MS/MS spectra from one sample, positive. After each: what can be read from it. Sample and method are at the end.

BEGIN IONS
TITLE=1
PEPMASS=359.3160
267.268 100 C18H35O+ (C3H8O3 lost)
341.308 96 C21H41O3+ (H2O lost)
268.275 17
85.101 14 C6H13+
95.086 12 C7H11+
97.103 11 C7H13+
109.103 10 C8H13+
137.133 8 C10H17+
342.313 8
81.071 8 C6H9+
83.086 7 C6H11+
249.255 6
165.162 6
359.318 6 C21H43O4+ (precursor)
END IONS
A weak lead: MG 18:0, C21H42O4, [M+H]+. (p = 0.66). Observed at 624 s.

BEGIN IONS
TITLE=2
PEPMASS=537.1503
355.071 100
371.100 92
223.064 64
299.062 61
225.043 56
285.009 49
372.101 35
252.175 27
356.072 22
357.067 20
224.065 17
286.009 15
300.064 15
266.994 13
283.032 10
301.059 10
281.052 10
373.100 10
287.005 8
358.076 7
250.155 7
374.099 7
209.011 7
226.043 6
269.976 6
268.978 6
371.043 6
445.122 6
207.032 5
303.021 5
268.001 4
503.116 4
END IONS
Likely siloxane background ion. (p = 0.95). Observed at 613 s.

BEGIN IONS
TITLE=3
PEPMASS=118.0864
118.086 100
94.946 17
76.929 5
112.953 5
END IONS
Tentative composition C5H12NO2+. A better scan would help confirm this. Observed at 613 s.

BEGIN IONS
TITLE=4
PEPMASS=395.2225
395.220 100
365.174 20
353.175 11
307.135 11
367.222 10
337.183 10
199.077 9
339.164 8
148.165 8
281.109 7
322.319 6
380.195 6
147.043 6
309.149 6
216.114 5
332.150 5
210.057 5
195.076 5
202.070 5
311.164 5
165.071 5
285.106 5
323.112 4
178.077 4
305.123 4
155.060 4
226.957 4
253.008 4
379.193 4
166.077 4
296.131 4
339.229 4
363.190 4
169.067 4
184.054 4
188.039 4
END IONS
Tentative composition C25H31O4+. A better scan would help confirm this. Observed at 618 s.

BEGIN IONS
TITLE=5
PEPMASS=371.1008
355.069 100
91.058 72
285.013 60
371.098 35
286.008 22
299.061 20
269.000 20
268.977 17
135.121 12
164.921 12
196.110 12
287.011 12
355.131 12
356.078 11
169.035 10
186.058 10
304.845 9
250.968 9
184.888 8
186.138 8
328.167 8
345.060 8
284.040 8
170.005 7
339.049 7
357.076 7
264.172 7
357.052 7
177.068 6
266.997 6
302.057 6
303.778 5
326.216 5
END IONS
Likely siloxane background ion. A better scan would help confirm this. (p = 0.93). Observed at 615 s.

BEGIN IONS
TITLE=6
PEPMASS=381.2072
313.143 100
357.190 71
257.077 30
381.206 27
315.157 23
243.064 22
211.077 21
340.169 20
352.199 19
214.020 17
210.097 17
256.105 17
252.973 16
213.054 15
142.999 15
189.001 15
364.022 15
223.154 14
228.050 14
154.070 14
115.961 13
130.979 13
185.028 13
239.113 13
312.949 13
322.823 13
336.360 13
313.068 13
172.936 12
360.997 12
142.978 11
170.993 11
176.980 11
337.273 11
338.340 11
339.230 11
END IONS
Tentative composition C24H29O4+. A better scan would help confirm this. Some main peaks are unassigned, so the spectrum may be mixed. Observed at 619 s.

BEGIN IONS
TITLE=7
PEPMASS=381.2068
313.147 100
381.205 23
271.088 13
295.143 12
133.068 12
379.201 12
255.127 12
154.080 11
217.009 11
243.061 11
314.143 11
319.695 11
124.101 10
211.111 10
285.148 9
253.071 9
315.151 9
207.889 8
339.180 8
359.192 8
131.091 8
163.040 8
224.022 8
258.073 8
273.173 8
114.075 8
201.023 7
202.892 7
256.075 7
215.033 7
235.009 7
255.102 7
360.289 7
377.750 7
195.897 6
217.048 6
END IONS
Tentative composition C24H29O4+. The call may need more than this one scan. Observed at 622 s.

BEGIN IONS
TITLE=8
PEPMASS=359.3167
341.308 100 C21H41O3+ (H2O lost)
267.270 98 C18H35O+ (C3H8O3 lost)
85.103 28 C6H13+
95.084 28
342.308 26
268.272 18
81.069 14 C6H9+
83.087 13
109.103 11 C8H13+
123.115 8
343.315 8
111.117 8 C8H15+
151.144 6
249.269 5
357.222 5
115.968 5
233.824 5
229.088 5
96.087 4
75.048 4
97.100 4 C7H13+
258.097 4
179.179 4 C13H23+
286.290 4
287.196 4
END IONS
A weak lead: MG 18:0, C21H42O4, [M+H]+. A better scan would help confirm this. (p = 0.54). Observed at 625 s.

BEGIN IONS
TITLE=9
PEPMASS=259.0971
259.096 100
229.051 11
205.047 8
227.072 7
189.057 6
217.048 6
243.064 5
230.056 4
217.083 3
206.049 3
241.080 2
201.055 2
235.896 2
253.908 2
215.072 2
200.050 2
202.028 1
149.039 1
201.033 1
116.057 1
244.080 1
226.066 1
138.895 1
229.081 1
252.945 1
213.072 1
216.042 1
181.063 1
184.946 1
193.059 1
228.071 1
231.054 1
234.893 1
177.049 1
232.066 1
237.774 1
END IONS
Likely formula C15H14O4 ([M+H]+, ion C15H15O4+). Observed at 618 s.

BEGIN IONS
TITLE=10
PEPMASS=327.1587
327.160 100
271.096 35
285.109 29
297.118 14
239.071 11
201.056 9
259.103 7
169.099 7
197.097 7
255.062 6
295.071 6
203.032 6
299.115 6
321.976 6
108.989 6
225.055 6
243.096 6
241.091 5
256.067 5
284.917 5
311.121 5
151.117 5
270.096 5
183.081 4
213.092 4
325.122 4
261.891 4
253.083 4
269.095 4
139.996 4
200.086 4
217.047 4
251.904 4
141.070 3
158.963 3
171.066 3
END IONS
Ion formula C20H23O4+; adduct and structure open. Observed at 612 s.

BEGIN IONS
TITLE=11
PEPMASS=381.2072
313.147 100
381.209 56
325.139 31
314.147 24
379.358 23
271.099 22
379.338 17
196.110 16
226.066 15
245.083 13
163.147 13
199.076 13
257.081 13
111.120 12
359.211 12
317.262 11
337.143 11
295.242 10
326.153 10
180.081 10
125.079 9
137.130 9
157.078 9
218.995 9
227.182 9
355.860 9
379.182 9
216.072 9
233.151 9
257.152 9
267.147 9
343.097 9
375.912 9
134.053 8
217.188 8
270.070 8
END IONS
Ion formula C24H29O4+; adduct and structure open. A better scan would help confirm this. Some main peaks are unassigned, so the spectrum may be mixed. Observed at 611 s.

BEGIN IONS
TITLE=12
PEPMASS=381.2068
381.205 100 C24H29O4+ (precursor)
313.142 48 C19H21O4+ (C5H8 lost)
335.260 20
339.161 17 C21H23O4+ (C3H6 lost)
257.081 15 C15H13O4+
325.144 13 C20H21O4+ (C4H8 lost)
317.247 13
326.148 8
221.162 7
269.077 7
379.338 6
317.278 6
365.186 6
123.124 5
314.158 5
319.254 5
289.256 4
272.103 4
284.162 4
241.081 4
271.097 4 C16H15O4+
259.078 4
299.234 4
159.046 3
318.243 3
233.232 3
145.102 3 C11H13+
219.208 3
345.256 3
260.229 3
283.097 3 C17H15O4+ (C7H14 lost)
337.210 3
193.201 3
237.099 3
280.201 3
336.241 3
END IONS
Likely formula C24H28O4 ([M+H]+, ion C24H29O4+). A better scan would help confirm this. (p = 0.81). Observed at 610 s.
Ranked candidates for C24H28O4 [M+H]+: Clausarin, C=CC(C)(C)c1cc2c(O)c3c(c(C(C)(C)C=C)c2oc1=O)OC(C)(C)C=C3: 0.35; CC(C)=CCc1cc2c(O)c3c(c(CC=C(C)C)c2oc1=O)OC(C)(C)C=C3: 0.05; something else: 0.60

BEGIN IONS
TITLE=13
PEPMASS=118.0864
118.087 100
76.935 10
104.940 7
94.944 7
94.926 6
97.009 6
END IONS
Ion formula C5H12NO2+; adduct and structure open. Observed at 616 s.

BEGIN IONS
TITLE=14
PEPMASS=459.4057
441.394 100 C27H53O4+ (H2O lost)
442.395 21
349.341 13
367.355 12 C24H47O2+ (C3H8O3 lost)
139.116 10
153.125 9
97.103 8 C7H13+
149.135 8
127.147 8 C9H19+
95.088 7
219.219 6
99.117 6 C7H15+
135.113 6
167.141 5
350.346 5
423.383 5 C27H51O3+ (2 H2O lost)
165.162 5
81.068 5
411.163 5
123.117 4 C9H15+
227.204 4
437.316 4
311.295 4 C20H39O2+
341.315 4
443.409 4
265.252 4
END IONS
Tentative composition C27H55O5+. (p = 0.60). Observed at 624 s.

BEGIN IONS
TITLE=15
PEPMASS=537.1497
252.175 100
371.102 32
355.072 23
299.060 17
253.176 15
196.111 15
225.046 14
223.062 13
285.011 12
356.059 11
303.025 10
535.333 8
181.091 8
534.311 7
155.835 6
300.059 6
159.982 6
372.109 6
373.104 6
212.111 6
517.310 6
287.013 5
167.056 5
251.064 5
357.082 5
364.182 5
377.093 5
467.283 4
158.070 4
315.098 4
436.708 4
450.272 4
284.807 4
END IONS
Likely siloxane background ion. (p = 0.95). Observed at 615 s.

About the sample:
Organism: Citrus sinensis
MS platform: maXis 4G
Preparation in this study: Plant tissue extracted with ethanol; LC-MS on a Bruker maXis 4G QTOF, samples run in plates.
Material: Roots
Hlb disease rating: 2
Genotype: rootstock: Swingle
Strain: Valencia
Health: Unclassified
Project: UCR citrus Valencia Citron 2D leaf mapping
